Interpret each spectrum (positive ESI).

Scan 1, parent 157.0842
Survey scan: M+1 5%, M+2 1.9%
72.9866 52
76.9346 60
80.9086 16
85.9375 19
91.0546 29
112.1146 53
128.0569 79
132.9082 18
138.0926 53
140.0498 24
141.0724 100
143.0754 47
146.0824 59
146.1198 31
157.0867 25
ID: Unknown. Observed at 2.5 min. Collision energy 15.

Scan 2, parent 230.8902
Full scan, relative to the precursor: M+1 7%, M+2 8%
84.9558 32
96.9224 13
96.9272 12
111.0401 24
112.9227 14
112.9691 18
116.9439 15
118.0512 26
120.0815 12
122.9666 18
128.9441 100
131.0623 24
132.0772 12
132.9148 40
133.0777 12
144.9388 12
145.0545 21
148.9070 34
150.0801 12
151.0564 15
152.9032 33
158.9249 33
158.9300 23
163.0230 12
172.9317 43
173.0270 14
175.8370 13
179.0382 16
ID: Mass differences fit H3PO4 to 132.9148. Observed at 2.6 min. Collision energy 15.

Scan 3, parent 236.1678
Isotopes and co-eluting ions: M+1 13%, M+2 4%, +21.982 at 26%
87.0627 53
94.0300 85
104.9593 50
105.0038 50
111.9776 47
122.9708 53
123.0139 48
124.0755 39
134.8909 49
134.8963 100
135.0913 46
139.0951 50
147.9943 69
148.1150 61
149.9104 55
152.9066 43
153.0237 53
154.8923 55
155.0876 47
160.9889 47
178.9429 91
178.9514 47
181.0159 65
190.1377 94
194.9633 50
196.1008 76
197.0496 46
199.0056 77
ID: Unassigned. Observed at 2.6 min. Collision energy 15.

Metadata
MS platform: Waters SYNAPT G2-S
